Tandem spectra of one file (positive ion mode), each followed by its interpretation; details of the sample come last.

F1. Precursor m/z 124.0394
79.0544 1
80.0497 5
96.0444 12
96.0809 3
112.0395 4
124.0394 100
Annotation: Likely formula C6H5NO2 ([M+H]+, ion C6H6NO2+). Confidence 0.79. tR 396 s.
Peak formulas, by exact mass: 124.0394 = C6H6NO2+ (precursor) | 96.0444 = C5H6NO+ (loss of CO) | 80.0497 = C5H6N+ (loss of CO2)

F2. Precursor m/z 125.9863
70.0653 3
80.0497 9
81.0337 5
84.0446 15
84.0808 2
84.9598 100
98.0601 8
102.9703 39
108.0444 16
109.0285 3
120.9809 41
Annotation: Likely calcium adduct ion: CaC3H4NO2+. Confidence 0.65. tR 397 s.

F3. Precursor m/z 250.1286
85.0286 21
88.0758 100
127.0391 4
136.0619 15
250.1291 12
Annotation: Best ion formula, uncertain: C11H16N5O2+. This scan alone may not settle the call. Confidence 0.75. tR 399 s.
Peak formulas, by exact mass: 250.1291 = C11H16N5O2+ (precursor) | 136.0619 = C5H6N5+ | 88.0758 = C4H10NO+ | 85.0286 = C4H5O2+
Ranked candidates for C11H15N5O2 [M+H]+: Nc1ncnc2c1ncn2C1CC(CO)C1CO 0.17 | 2-(6-aminopurin-9-yl)-5-(hydroxymethyl)cyclopentan-1-ol, Nc1ncnc2c1ncn2C1CCC(CO)C1O 0.06 | 4-(6-aminopurin-9-yl)-2-(hydroxymethyl)cyclopentan-1-ol, Nc1ncnc2c1ncn2C1CC(O)C(CO)C1 0.05 | 3-(6-aminopurin-9-yl)-5-methylcyclopentane-1,2-diol, CC1CC(n2cnc3c(N)ncnc32)C(O)C1O 0.03 | not listed 0.69

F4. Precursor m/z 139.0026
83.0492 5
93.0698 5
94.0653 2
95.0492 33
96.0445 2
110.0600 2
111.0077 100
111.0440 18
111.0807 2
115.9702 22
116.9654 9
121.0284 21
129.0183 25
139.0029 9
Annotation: Composition C6H3O4+; not identified further. tR 403 s.

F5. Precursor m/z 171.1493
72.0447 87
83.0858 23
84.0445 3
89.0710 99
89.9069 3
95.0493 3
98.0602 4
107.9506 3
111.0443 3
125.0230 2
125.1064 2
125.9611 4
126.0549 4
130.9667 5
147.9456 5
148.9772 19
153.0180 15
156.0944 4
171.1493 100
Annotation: Tentatively 3-Cyclohexyl-1,1-dimethylurea, CN(C)C(=O)NC1CCCCC1 (C9H18N2O, [M+H]+). This scan alone may not settle the call. Confidence 0.58. tR 403 s.
Peak formulas, by exact mass: 171.1493 = C9H19N2O+ (precursor) | 89.0710 = C3H9N2O+ (loss of C6H10) | 83.0858 = C6H11+ (loss of C3H8N2O) | 72.0447 = C3H6NO+ (loss of C6H13N)
Ranked candidates for C9H18N2O [M+H]+: 3-Cyclohexyl-1,1-dimethylurea, CN(C)C(=O)NC1CCCCC1 0.58 | not listed 0.42

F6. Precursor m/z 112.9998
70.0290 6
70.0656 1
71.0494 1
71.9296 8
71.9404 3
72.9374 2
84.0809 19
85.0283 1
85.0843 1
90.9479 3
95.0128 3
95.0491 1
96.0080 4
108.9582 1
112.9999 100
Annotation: Unknown. tR 404 s.

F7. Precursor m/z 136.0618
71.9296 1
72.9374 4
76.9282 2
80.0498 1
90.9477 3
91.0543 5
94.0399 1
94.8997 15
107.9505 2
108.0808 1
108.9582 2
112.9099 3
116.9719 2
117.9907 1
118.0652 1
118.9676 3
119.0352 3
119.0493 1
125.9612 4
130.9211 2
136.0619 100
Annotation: Composition C5H6N5+; not identified further. tR 407 s.

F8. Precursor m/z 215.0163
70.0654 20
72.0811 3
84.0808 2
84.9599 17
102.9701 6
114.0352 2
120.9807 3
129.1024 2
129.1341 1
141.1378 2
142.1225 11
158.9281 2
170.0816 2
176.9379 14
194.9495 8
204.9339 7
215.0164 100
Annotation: Reads as inorganic or metal-containing ion. This scan alone may not settle the call. Confidence 0.78. tR 410 s.

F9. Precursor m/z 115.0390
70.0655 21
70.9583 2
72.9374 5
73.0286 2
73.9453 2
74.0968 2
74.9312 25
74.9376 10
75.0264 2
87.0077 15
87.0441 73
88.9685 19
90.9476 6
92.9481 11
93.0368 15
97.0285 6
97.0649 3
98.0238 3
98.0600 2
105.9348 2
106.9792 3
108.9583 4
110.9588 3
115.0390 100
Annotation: Neutral losses: CO to 87.0441, C2H4 to 87.0077. Fragments with one fitting formula: 97.0285 C5H5O2+, 87.0441 C4H7O2+, 87.0077 C3H3O3+. tR 410 s.

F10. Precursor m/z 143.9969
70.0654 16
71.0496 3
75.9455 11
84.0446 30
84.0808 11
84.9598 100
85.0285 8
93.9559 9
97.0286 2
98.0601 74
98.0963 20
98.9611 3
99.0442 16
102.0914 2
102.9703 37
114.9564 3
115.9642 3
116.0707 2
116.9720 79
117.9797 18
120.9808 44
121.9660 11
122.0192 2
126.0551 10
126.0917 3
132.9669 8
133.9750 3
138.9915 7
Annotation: Unknown. tR 411 s.

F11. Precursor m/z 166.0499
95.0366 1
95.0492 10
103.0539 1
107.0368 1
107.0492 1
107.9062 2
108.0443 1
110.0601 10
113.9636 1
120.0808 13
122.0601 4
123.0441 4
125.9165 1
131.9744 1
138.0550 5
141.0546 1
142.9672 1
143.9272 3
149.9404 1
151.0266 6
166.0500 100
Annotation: Likely formula C8H7NO3 ([M+H]+, ion C8H8NO3+). Confidence 0.86. tR 411 s.
Peak formulas, by exact mass: 166.0500 = C8H8NO3+ (precursor) | 151.0266 = C7H5NO3+• | 138.0550 = C7H8NO2+ (loss of CO) | 123.0441 = C7H7O2+ (loss of HNCO) | 122.0601 = C7H8NO+ (loss of CO2) | 110.0601 = C6H8NO+ (loss of C2O2) | 108.0443 = C6H6NO+ (loss of C2H2O2) | 107.0492 = C7H7O+ (loss of CHNO2) | 95.0492 = C6H7O+ (loss of C2HNO2)
Ranked candidates for C8H7NO3 [M+H]+: Coixol, COc1ccc2nc(O)oc2c1 0.27 | 5-methoxy-3H-1,3-benzoxazol-2-one, COc1ccc2oc(=O)[nH]c2c1 0.11 | not listed 0.62

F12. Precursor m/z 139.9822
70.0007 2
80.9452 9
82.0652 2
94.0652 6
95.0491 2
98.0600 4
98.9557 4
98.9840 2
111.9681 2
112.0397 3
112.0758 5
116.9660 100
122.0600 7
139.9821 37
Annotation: Reads as inorganic or metal-containing ion. Confidence 0.80. tR 414 s.

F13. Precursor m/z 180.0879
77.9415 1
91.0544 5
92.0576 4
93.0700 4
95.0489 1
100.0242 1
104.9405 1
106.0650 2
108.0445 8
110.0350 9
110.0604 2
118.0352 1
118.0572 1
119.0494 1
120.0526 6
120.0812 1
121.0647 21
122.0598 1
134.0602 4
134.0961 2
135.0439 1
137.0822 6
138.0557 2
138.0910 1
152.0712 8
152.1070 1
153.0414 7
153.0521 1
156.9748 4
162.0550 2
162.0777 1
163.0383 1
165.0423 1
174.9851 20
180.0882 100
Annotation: Likely formula C7H9N5O ([M+H]+, ion C7H10N5O+). tR 415 s.

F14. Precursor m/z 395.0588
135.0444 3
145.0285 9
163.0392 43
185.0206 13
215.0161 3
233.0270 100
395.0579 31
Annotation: Tentatively 2-O-caffeoylglucaric acid, O=C(C=Cc1ccc(O)c(O)c1)OC(C(=O)O)C(O)C(O)C(O)C(=O)O or a related isomer (C15H16O11, [M+Na]+). Confidence 0.53. tR 419 s.
Peak formulas, by exact mass: 395.0579 = C15H16NaO11+ (precursor) | 233.0270 = C6H10NaO8+ | 185.0206 = C9H6NaO3+ | 163.0392 = C9H7O3+ | 145.0285 = C9H5O2+
Ranked candidates for C15H16O11 [M+Na]+: 2-O-caffeoylglucaric acid, O=C(C=Cc1ccc(O)c(O)c1)OC(C(=O)O)C(O)C(O)C(O)C(=O)O 0.40 | O=C(C=Cc1ccc(O)c(O)c1)OC(=O)C(O)C(O)C(O)C(O)C(=O)O 0.04 | not listed 0.56

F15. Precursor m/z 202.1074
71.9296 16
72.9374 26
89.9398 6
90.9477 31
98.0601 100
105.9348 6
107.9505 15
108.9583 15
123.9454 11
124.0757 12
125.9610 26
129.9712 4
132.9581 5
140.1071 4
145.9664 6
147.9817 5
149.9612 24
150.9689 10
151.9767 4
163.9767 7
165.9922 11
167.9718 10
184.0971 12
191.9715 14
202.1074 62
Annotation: Composition C9H16NO4+; not identified further. Much of the strong signal is not assigned to this ion. tR 419 s.

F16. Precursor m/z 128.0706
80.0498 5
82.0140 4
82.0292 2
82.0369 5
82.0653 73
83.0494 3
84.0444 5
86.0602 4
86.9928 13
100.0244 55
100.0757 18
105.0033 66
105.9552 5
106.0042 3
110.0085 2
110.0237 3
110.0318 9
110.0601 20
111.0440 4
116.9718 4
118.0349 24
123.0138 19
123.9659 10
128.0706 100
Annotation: Composition C6H10NO2+; not identified further. tR 420 s.

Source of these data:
Source: Solanum lycopersicum
Mass spectrometer: Q Exactive
This injection: method: Scherzo column, positive ESI, Q Exactive; material: Seedling; extract: methanol-water (1:1); time: 24h
Title: Tomato Endophyte Positive Mode
MassIVE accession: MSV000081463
